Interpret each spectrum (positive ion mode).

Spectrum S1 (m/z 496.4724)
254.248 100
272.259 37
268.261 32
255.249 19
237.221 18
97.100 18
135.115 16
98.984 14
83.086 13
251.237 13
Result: C31H62NO3+; most likely C31H61NO3 as [M+H]+. No structure assigned. This scan alone may not settle the call. Estimated probability 0.92. Retention time: 534 s.
Peaks:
272.259 = C16H34NO2+
254.248 = C16H32NO+
251.237 = C17H31O+
237.221 = C16H29O+
83.086 = C6H11+

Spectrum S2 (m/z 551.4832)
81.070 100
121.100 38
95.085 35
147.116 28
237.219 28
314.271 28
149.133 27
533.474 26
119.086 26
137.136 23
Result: Mass differences fit H2O to 533.474. Low-mass fragments fit 147.116 C11H15+, 119.086 C9H11+, 81.070 C6H9+. Retention time: 506 s.

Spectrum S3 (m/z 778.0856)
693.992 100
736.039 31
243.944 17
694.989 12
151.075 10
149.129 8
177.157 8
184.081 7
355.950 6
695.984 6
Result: Mass differences fit C3H6 to 736.039. Retention time: 514 s.

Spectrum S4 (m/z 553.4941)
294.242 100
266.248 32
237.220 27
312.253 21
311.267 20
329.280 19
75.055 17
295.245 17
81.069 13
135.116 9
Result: C33H65N2O4+; most likely C33H64N2O4 as [M+H]+. No structure assigned. Estimated probability 0.81. Retention time: 501 s.
Peaks:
329.280 = C18H37N2O3+
312.253 = C18H34NO3+
294.242 = C18H32NO2+
266.248 = C17H32NO+
237.220 = C16H29O+
135.116 = C10H15+
81.069 = C6H9+
75.055 = C2H7N2O+

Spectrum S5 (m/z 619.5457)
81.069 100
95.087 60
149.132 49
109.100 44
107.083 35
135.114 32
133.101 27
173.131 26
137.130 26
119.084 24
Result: Low-mass fragments fit 149.132 C11H17+, 133.101 C10H13+. Retention time: 518 s.

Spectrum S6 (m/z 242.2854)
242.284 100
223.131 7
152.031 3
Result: Ion formula C16H36N+; adduct and structure open. This scan alone may not settle the call. Retention time: 530 s.

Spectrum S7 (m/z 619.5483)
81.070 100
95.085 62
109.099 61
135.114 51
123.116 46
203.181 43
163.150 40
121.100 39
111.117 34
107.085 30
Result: Low-mass fragments fit 123.116 C9H15+, 111.117 C8H15+, 107.085 C8H11+, 81.070 C6H9+. Retention time: 515 s.

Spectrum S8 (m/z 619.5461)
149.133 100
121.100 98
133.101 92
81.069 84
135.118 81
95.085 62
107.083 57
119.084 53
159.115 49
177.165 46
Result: Low-mass fragments fit 135.118 C10H15+, 133.101 C10H13+, 95.085 C7H11+, 81.069 C6H9+. Retention time: 520 s.

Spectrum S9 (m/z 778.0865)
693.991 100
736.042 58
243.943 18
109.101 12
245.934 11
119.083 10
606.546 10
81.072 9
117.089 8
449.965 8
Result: Mass differences fit C3H6 to 736.042. Low-mass fragments fit 109.101 C8H13+. Retention time: 499 s.

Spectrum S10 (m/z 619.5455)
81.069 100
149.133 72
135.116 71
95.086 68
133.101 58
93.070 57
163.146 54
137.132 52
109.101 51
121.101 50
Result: Low-mass fragments fit 149.133 C11H17+, 137.132 C10H17+, 133.101 C10H13+, 121.101 C9H13+, 109.101 C8H13+, 95.086 C7H11+, 93.070 C7H9+, 81.069 C6H9+. Retention time: 527 s.

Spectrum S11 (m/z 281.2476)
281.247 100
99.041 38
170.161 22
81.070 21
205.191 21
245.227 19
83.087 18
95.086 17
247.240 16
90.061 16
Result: Ion formula C18H33O2+; adduct and structure open. Retention time: 522 s.

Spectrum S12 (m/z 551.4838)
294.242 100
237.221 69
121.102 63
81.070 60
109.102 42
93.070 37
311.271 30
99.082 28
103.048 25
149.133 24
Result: Low-mass fragments fit 149.133 C11H17+, 121.102 C9H13+, 109.102 C8H13+, 93.070 C7H9+, 81.070 C6H9+. Retention time: 505 s.

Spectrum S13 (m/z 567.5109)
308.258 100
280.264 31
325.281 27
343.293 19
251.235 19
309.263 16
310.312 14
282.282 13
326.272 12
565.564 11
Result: No annotation. Retention time: 515 s.

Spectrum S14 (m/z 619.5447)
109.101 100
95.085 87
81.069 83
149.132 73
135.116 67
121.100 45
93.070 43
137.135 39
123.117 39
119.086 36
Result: Low-mass fragments fit 149.132 C11H17+, 123.117 C9H15+, 121.100 C9H13+, 119.086 C9H11+, 109.101 C8H13+, 95.085 C7H11+, 93.070 C7H9+, 81.069 C6H9+. Retention time: 526 s.

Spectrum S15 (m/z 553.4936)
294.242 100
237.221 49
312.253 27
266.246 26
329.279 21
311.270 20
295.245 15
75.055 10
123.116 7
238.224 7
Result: C33H65N2O4+; most likely C33H64N2O4 as [M+H]+. No structure assigned. Estimated probability 0.81. Retention time: 501 s.
Peaks:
329.279 = C18H37N2O3+
312.253 = C18H34NO3+
311.270 = C18H35N2O2+
294.242 = C18H32NO2+
266.246 = C17H32NO+
237.221 = C16H29O+
123.116 = C9H15+
75.055 = C2H7N2O+

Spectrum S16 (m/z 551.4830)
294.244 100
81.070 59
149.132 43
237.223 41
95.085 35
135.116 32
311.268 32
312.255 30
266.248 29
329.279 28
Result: Low-mass fragments fit 149.132 C11H17+, 95.085 C7H11+, 81.070 C6H9+. Retention time: 500 s.

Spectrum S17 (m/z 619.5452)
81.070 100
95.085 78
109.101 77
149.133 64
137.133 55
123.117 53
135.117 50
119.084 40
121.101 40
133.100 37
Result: Ranked ion formulas (unconfirmed): C43H71O2+, score 0.74. Under C43H71O2+: assigned ions: 149.133 C11H17+, 137.133 C10H17+, 135.117 C10H15+, 123.117 C9H15+, 121.101 C9H13+, 109.101 C8H13+, 95.085 C7H11+, 81.070 C6H9+. Retention time: 529 s.

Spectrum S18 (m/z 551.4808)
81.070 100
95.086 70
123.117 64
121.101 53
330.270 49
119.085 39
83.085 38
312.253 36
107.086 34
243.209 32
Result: Low-mass fragments fit 123.117 C9H15+, 121.101 C9H13+, 119.085 C9H11+, 107.086 C8H11+, 95.086 C7H11+, 83.085 C6H11+, 81.070 C6H9+. Retention time: 509 s.

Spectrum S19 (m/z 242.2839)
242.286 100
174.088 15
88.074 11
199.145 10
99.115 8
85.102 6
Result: Ion formula C16H36N+; adduct and structure open. Retention time: 530 s.

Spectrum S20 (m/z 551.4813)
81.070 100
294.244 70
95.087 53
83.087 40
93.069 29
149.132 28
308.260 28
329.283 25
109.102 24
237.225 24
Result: Low-mass fragments fit 149.132 C11H17+, 109.102 C8H13+, 81.070 C6H9+. Retention time: 497 s.

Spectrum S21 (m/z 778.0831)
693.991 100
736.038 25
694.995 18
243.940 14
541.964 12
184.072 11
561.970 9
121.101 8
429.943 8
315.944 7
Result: Mass differences fit C3H6 to 736.038. Low-mass fragments fit 121.101 C9H13+. Retention time: 507 s.

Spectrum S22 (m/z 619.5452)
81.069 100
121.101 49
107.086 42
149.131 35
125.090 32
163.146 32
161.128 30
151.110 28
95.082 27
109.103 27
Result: Low-mass fragments fit 121.101 C9H13+, 107.086 C8H11+, 81.069 C6H9+. Retention time: 514 s.

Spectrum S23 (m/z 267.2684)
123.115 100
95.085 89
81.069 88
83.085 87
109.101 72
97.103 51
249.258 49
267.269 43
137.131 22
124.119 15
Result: Ion formula C18H35O+; adduct and structure open. Estimated probability 1.00. Retention time: 520 s.
Peaks:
267.269 = C18H35O+ precursor
249.258 = C18H33+ (H2O lost)
109.101 = C8H13+
95.085 = C7H11+
83.085 = C6H11+
81.069 = C6H9+

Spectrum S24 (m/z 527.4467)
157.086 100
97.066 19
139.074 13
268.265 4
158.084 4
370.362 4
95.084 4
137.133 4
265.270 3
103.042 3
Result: Ion formula probably C35H59O3+. Estimated probability 0.60. Retention time: 504 s.
Peaks:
157.086 = C8H13O3+

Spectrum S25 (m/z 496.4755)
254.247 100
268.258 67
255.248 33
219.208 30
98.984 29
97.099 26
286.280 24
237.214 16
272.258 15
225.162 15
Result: Ion formula C31H62NO3+; adduct and structure open. This scan alone may not settle the call. Much of the strong signal is not assigned to this ion. Retention time: 535 s.

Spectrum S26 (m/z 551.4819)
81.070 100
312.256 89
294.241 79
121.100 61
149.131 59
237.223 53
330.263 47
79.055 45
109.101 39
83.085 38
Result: Low-mass fragments fit 109.101 C8H13+, 83.085 C6H11+, 81.070 C6H9+, 79.055 C6H7+. Retention time: 508 s.

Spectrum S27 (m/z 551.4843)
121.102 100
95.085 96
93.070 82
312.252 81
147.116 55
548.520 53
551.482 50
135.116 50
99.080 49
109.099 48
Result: Low-mass fragments fit 147.116 C11H15+, 121.102 C9H13+, 95.085 C7H11+, 93.070 C7H9+. Retention time: 512 s.

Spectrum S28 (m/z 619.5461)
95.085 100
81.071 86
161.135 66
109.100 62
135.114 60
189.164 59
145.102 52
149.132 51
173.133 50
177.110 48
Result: Low-mass fragments fit 173.133 C13H17+, 149.132 C11H17+, 95.085 C7H11+. Retention time: 517 s.

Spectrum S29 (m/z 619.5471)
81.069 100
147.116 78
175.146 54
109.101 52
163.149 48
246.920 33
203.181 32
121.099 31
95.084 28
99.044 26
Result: Low-mass fragments fit 147.116 C11H15+, 109.101 C8H13+, 81.069 C6H9+. Retention time: 519 s.

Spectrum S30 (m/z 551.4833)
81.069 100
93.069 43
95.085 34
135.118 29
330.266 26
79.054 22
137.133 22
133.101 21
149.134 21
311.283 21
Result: Low-mass fragments fit 137.133 C10H17+, 135.118 C10H15+, 133.101 C10H13+, 95.085 C7H11+, 93.069 C7H9+, 81.069 C6H9+, 79.054 C6H7+. Retention time: 510 s.

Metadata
MS platform: maXis
Study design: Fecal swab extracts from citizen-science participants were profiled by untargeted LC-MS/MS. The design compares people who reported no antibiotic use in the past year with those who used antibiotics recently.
This injection: method: RP C18 LC-MS/MS positive, maXis qTOF; run type: blank
Data set: AMG 500 antibiotics 09222016
Accession: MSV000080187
